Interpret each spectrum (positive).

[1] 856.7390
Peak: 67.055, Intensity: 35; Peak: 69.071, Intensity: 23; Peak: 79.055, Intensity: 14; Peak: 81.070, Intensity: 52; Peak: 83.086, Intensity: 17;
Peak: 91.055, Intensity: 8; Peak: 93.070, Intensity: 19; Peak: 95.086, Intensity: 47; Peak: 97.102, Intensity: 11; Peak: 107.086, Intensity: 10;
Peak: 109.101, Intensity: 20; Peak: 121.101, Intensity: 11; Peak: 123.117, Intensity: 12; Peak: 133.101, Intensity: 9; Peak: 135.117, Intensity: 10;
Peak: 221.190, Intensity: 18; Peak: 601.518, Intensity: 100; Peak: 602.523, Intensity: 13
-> The ion is C54H98NO6+. Likely class: Glycerolipids. Retention time: 18.0 min.
Annotated peaks: 67.055 C5H7+; 69.071 C5H9+; 79.055 C6H7+; 81.070 C6H9+; 83.086 C6H11+; 91.055 C7H7+; 93.070 C7H9+; 95.086 C7H11+; 97.102 C7H13+; 107.086 C8H11+; 109.101 C8H13+; 121.101 C9H13+; 123.117 C9H15+; 133.101 C10H13+; 135.117 C10H15+; 221.190 C15H25O+

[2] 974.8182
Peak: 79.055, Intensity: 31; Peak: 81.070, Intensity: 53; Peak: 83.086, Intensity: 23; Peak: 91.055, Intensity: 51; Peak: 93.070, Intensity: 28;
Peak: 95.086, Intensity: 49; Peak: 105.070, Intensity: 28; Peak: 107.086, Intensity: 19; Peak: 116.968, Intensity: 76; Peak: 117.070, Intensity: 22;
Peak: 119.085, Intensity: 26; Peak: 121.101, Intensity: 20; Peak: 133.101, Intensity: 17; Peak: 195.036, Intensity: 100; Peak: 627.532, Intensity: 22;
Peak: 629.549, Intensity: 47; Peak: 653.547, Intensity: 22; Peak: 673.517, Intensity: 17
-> The ion is C63H108NO6+. Likely class: Glycerolipids. Retention time: 18.4 min.
Annotated peaks: 79.055 C6H7+; 81.070 C6H9+; 83.086 C6H11+; 91.055 C7H7+; 93.070 C7H9+; 95.086 C7H11+; 105.070 C8H9+; 107.086 C8H11+; 117.070 C9H9+; 119.085 C9H11+; 121.101 C9H13+; 133.101 C10H13+

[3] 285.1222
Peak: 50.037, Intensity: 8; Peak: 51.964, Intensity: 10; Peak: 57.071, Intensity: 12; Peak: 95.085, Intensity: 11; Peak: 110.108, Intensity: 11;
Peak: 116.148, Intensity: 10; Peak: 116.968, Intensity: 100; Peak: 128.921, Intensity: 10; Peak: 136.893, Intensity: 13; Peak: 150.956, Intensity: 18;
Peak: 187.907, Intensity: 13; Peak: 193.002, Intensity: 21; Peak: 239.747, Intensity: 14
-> Small ions: 95.085 C7H11+, 57.071 C4H9+. Retention time: 23.5 min.

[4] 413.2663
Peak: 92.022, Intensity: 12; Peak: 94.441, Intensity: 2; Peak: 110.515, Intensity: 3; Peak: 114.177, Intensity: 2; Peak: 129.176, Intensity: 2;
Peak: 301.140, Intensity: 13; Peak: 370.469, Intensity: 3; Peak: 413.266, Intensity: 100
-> The ion is C24H38NaO4+. This scan alone may not settle the call. Retention time: 22.8 min.

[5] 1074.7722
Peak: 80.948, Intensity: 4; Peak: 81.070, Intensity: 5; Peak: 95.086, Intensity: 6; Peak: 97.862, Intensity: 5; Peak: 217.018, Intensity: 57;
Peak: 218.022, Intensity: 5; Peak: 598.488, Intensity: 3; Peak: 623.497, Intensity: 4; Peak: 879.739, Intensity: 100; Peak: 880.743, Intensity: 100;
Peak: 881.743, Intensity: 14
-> Small ions: 95.086 C7H11+, 81.070 C6H9+. Retention time: 18.7 min.

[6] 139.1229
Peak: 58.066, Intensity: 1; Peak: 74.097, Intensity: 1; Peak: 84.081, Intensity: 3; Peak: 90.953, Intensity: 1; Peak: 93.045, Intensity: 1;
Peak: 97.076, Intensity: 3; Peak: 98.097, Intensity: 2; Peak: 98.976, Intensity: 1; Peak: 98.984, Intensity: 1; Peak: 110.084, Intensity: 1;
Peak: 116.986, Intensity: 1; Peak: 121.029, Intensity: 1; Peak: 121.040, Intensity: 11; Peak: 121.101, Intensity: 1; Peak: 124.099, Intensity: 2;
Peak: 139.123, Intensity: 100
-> Tentative composition C8H15N2+. This spectrum alone may not be enough to confirm it. Retention time: 21.5 min.

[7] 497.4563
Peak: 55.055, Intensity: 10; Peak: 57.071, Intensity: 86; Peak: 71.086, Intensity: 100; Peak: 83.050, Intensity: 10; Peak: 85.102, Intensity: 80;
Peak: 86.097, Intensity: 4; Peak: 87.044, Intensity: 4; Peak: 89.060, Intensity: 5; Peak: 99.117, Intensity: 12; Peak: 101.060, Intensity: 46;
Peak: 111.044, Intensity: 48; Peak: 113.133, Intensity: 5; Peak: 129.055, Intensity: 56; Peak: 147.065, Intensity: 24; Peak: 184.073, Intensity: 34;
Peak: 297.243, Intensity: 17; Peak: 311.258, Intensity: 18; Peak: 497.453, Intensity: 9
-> Small ions: 129.055 C6H9O3+, 111.044 C6H7O2+, 101.060 C5H9O2+, 99.117 C7H15+, 85.102 C6H13+, 83.050 C5H7O+, 71.086 C5H11+. Retention time: 19.5 min.

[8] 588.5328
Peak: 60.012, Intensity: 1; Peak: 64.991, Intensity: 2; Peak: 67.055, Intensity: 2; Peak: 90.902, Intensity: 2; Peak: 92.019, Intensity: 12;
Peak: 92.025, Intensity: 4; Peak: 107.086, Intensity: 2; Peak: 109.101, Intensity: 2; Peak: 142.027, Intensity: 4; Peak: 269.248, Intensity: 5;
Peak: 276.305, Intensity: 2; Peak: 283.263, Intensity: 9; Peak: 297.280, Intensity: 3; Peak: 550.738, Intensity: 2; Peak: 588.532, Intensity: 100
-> The ion is C36H71NNaO3+. Likely class: Sphingolipids. Another ion of the same compound would help confirm this. Retention time: 15.6 min.
Annotated peaks: 67.055 C5H7+; 92.025 C6H4O+•; 107.086 C8H11+; 109.101 C8H13+; 269.248 C17H33O2+; 283.263 C18H35O2+; 297.280 C19H37O2+; 588.532 precursor

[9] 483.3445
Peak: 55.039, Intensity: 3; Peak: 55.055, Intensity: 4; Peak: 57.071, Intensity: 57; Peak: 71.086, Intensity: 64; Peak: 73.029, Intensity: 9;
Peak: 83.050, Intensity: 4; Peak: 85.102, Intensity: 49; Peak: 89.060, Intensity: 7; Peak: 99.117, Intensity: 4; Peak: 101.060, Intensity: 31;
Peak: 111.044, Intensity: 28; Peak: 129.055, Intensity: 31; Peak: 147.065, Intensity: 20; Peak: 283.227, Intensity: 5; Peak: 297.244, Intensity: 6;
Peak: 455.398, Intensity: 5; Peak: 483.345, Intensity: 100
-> Ion C29H48NaO4+, likely [M+Na]+ of C29H48O4; structure open. Likely class: Benzene and substituted derivatives. Another ion of the same compound would help confirm this. Retention time: 21.1 min.
Annotated peaks: 55.055 C4H7+; 57.071 C4H9+; 71.086 C5H11+; 73.029 C3H5O2+; 83.050 C5H7O+; 85.102 C6H13+; 99.117 C7H15+; 101.060 C5H9O2+; 111.044 C6H7O2+; 129.055 C6H9O3+; 147.065 C6H11O4+; 283.227 C17H31O3+; 483.345 precursor

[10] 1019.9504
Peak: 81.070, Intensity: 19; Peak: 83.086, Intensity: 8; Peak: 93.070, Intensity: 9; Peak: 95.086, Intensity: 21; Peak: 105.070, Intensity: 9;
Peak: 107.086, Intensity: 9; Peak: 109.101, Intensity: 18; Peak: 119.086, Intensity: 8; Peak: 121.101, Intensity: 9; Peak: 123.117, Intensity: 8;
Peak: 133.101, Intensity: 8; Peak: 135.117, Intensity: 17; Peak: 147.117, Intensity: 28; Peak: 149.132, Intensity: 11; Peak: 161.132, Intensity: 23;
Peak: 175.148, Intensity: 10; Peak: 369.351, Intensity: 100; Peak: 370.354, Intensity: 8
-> Small ions: 135.117 C10H15+, 133.101 C10H13+, 123.117 C9H15+, 121.101 C9H13+, 119.086 C9H11+, 109.101 C8H13+, 107.086 C8H11+, 105.070 C8H9+, 95.086 C7H11+, 93.070 C7H9+, 83.086 C6H11+, 81.070 C6H9+. Retention time: 19.4 min.

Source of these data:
Organism or sample type: Homo sapiens
MS platform: Q-Exactive MS
Study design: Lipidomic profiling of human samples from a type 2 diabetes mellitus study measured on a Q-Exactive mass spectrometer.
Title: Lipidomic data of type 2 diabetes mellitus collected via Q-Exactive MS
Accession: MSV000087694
